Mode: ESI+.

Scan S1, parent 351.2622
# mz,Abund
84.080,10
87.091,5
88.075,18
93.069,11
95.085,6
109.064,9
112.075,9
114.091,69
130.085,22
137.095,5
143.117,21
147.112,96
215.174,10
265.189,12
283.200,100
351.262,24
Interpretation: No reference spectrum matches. Formula candidates: C20H35N2O3+, score 0.79. The first would be C20H34N2O3 as [M+H]+. Assuming C20H35N2O3+: fragment formulas: 283.200 C15H27N2O3+, 265.189 C15H25N2O2+, 215.174 C11H23N2O2+, 147.112 C6H15N2O2+, 143.117 C7H15N2O+, 137.095 C9H13O+, 130.085 C6H12NO2+, 114.091 C6H12NO+, 112.075 C6H10NO+, 109.064 C7H9O+, 95.085 C7H11+, 93.069 C7H9+, 88.075 C4H10NO+, 87.091 C4H11N2+, 84.080 C5H10N+. Mass differences fit C5H8 to 283.200. RT 248 s.

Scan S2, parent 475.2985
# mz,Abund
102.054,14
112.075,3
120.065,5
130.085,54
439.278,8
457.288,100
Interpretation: Tentative composition C23H43N2O8+. Estimated probability 0.64. RT 249 s.
Peak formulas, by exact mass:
  457.288: C23H41N2O7+ (loss of H2O)
  439.278: C23H39N2O6+ (loss of 2 H2O)
  130.085: C6H12NO2+
  120.065: C4H10NO3+
  102.054: C4H8NO2+

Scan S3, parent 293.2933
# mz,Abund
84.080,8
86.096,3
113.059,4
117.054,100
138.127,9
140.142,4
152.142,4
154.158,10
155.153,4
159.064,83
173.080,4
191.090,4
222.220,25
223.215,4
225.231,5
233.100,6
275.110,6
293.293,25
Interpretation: Composition C19H37N2+; not identified further. This scan alone may not settle the call. Much of the strong signal is not assigned to this ion. RT 250 s.

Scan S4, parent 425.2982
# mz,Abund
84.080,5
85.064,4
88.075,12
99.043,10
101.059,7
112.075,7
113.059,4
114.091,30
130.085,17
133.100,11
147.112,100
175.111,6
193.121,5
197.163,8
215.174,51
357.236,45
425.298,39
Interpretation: Ion C23H41N2O5+, likely [M+H]+ of C23H40N2O5; structure open. Estimated probability 0.79. RT 252 s.
Peak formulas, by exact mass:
  425.298: C23H41N2O5+ (precursor)
  357.236: C18H33N2O5+ (loss of C5H8)
  215.174: C11H23N2O2+
  197.163: C11H21N2O+
  193.121: C12H17O2+
  175.111: C12H15O+
  147.112: C6H15N2O2+
  133.100: C10H13+
  130.085: C6H12NO2+
  114.091: C6H12NO+
  112.075: C6H10NO+
  101.059: C5H9O2+
  99.043: C5H7O2+
  88.075: C4H10NO+
  85.064: C5H9O+
  84.080: C5H10N+

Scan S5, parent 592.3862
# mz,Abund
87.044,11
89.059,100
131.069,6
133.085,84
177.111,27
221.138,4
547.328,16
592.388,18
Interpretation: Ion C26H58NO13+, likely [M+NH4]+ of C26H54O13; structure open. Estimated probability 0.77. RT 255 s.
Chance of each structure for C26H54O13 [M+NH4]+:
  CCOCCOCCOCCOCCOCCOCCOCCOCCOCCOCCOCCOCCO 0.43
  OCCOCCOCCOCCOCCOCCCCOCCOCCOCCOCCOCCOCCO 0.05
  other 0.52
Peak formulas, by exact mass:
  592.388: C26H58NO13+ (precursor)
  547.328: C24H51O13+ (loss of C2H7N)
  221.138: C10H21O5+
  177.111: C8H17O4+
  133.085: C6H13O3+
  131.069: C6H11O3+
  89.059: C4H9O2+
  87.044: C4H7O2+

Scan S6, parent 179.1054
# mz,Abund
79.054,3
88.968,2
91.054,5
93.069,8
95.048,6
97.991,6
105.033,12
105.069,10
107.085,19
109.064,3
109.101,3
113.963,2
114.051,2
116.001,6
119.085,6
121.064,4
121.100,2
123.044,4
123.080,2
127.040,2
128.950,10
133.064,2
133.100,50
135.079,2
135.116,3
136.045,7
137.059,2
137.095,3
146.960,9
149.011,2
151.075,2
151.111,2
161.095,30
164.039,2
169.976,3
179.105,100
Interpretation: Ion C11H15O2+, likely [M+H]+ of C11H14O2; structure open. Estimated probability 0.74. RT 257 s.
Chance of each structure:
  Loliolide, CC1(C)CC(O)CC2(C)OC(=O)C=C12 as [M+H-H2O]+ 0.19
  4a,7-dimethyl-6,8a-dihydro-5H-chromen-2-one, CC1=CC2OC(=O)C=CC2(C)CC1 as [M+H]+ 0.04
  other 0.77
Peak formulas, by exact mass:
  179.105: C11H15O2+ (precursor)
  161.095: C11H13O+ (loss of H2O)
  151.111: C10H15O+ (loss of CO)
  137.095: C9H13O+ (loss of C2H2O)
  137.059: C8H9O2+ (loss of C3H6)
  135.116: C10H15+ (loss of CO2)
  133.100: C10H13+ (loss of CH2O2)
  133.064: C9H9O+ (loss of C2H6O)
  123.044: C7H7O2+ (loss of C4H8)
  121.064: C8H9O+ (loss of C3H6O)
  119.085: C9H11+ (loss of C2H4O2)
  109.101: C8H13+ (loss of C3H2O2)
  109.064: C7H9O+ (loss of C4H6O)
  107.085: C8H11+ (loss of C3H4O2)
  105.069: C8H9+ (loss of C3H6O2)
  105.033: C7H5O+ (loss of C4H10O)
  95.048: C6H7O+ (loss of C5H8O)
  93.069: C7H9+ (loss of C4H6O2)
  91.054: C7H7+ (loss of C4H8O2)
  79.054: C6H7+

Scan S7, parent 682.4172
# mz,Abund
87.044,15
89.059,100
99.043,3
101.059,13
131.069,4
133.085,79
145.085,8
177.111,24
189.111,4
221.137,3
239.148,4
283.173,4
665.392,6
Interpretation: Ion C29H64NO16+, likely [M+NH4]+ of C29H60O16; structure open. Estimated probability 0.79. RT 260 s.
Chance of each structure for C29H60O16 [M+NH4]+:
  OCCOCCOCCOCCOCCOCCOCCOCC(O)COCCOCCOCCOCCOCCOCCO (in silico) 0.09
  COC(O)COCCOCCOCCOCCOCCOCCOCCOCCOCCOCCOCCOCCOCCO 0.05
  OCCOCCOCCOCCOCCOCCOCC(O)CC(O)COCCOCCOCCOCCOCCOCCO (in silico) 0.03
  other 0.83
Peak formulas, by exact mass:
  665.392: C29H61O16+ (loss of NH3)
  177.111: C8H17O4+
  145.085: C7H13O3+
  133.085: C6H13O3+
  101.059: C5H9O2+
  89.059: C4H9O2+
  87.044: C4H7O2+

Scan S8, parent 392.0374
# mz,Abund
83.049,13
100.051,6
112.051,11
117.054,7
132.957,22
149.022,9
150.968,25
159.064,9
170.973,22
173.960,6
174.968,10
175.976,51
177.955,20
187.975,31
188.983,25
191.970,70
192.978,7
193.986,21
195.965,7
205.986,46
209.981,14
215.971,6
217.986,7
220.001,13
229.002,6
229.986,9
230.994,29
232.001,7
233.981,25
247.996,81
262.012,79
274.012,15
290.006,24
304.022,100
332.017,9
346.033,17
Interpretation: Probably not a sample metabolite as such: iron adduct ion, FeC13H20O10+. Estimated probability 0.78. RT 261 s.

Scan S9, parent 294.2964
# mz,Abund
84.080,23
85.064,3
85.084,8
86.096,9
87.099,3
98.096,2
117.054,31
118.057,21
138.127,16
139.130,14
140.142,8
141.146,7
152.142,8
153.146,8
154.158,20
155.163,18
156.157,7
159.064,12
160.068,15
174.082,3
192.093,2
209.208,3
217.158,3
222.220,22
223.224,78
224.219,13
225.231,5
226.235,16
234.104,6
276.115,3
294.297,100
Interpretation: Composition C19H37N2+; not identified further. What was isolated is the M+1 isotope of that ion. RT 263 s.

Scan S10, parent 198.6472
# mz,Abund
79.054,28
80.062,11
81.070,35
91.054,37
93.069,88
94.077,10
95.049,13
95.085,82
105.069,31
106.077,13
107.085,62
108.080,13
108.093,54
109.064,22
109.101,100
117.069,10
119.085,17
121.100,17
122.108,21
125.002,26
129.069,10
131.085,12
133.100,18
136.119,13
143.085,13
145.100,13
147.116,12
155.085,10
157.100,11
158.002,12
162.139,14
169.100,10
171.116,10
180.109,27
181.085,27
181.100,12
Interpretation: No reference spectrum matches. No confident formula. RT 263 s.

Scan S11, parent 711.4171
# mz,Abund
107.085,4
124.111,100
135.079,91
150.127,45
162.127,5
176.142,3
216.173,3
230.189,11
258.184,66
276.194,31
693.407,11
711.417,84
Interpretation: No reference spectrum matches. Formula candidates: C40H59N2O9+, score 0.56. The first would be C40H58N2O9 as [M+H]+. Assuming C40H59N2O9+: main product ions: 693.407 C40H57N2O8+, 276.194 C17H26NO2+, 258.184 C17H24NO+, 230.189 C16H24N+, 162.127 C11H16N+, 150.127 C10H16N+, 135.079 C9H11O+, 124.111 C8H14N+, 107.085 C8H11+. Mass differences fit H2O to 693.407. RT 264 s.

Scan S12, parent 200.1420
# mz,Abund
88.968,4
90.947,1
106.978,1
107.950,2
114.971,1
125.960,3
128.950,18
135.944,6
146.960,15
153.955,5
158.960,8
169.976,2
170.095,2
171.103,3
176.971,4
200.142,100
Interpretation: Likely inorganic or metal-containing ion. Estimated probability 0.80. RT 266 s.

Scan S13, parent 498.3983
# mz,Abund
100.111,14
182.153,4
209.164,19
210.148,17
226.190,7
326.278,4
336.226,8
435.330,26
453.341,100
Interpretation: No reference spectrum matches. No confident formula. Mass differences fit C2H7N to 453.341. Low-mass fragments fit 100.111 C6H14N+. RT 267 s.

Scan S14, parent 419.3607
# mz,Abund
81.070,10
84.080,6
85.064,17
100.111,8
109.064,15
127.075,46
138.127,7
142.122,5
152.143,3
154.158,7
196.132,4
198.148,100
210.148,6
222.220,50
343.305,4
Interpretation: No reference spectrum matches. Formula candidates: C26H47N2O2+, score 0.75. The first would be C26H46N2O2 as [M+H]+. Assuming C26H47N2O2+: fragment formulas: 222.220 C15H28N+, 210.148 C12H20NO2+, 198.148 C11H20NO2+, 154.158 C10H20N+, 142.122 C8H16NO+, 138.127 C9H16N+, 127.075 C7H11O2+, 109.064 C7H9O+, 100.111 C6H14N+, 85.064 C5H9O+, 84.080 C5H10N+, 81.070 C6H9+. RT 267 s.

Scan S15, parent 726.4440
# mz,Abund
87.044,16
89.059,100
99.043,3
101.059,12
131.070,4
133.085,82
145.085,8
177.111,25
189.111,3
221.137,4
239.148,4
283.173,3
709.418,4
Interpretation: Ion C31H68NO17+, likely [M+NH4]+ of C31H64O17; structure open. Estimated probability 0.81. RT 268 s.
Chance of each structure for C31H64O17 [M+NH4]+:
  OCCOCCOCCOCCOCCOCCOCCOCC(O)COCCOCCOCCOCCOCCOCCOCCO (in silico) 0.07
  OCCOCCOCCOCCOCCOCCOCCOCCOCC(O)COCCOCCOCCOCCOCCOCCO (in silico) 0.03
  other 0.90
Peak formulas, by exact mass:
  177.111: C8H17O4+
  145.085: C7H13O3+
  133.085: C6H13O3+
  131.070: C6H11O3+
  101.059: C5H9O2+
  89.059: C4H9O2+
  87.044: C4H7O2+

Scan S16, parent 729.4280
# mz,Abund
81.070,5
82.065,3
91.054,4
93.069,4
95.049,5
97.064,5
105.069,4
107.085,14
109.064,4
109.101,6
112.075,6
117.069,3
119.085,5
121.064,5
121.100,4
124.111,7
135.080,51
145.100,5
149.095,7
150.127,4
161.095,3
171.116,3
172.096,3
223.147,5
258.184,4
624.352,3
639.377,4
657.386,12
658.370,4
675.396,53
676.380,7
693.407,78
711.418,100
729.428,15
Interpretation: Ion C40H61N2O10+, likely [M+H]+ of C40H60N2O10; structure open. Estimated probability 0.75. RT 278 s.
Peak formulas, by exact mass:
  729.428: C40H61N2O10+ (precursor)
  711.418: C40H59N2O9+ (loss of H2O)
  693.407: C40H57N2O8+ (loss of 2 H2O)
  676.380: C40H54NO8+ (loss of 2 H2O + NH3)
  675.396: C40H55N2O7+ (loss of 3 H2O)
  658.370: C40H52NO7+ (loss of H9NO3)
  657.386: C40H53N2O6+ (loss of H8O4)
  639.377: C40H51N2O5+ (loss of H10O5)
  223.147: C17H19+
  150.127: C10H16N+
  149.095: C10H13O+
  145.100: C11H13+
  135.080: C9H11O+
  124.111: C8H14N+
  121.064: C8H9O+
  119.085: C9H11+
  112.075: C6H10NO+
  109.101: C8H13+
  107.085: C8H11+
  105.069: C8H9+
  97.064: C6H9O+
  95.049: C6H7O+
  93.069: C7H9+
  91.054: C7H7+
  81.070: C6H9+

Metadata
Source given for the study: environmental samples
MS platform: Q Exactive
Preparation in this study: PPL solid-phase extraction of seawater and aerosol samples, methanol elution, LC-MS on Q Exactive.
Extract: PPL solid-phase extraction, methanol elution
Time: bloom 1
Project: IIN - MART2018 Sea Spray Aerosol
MassIVE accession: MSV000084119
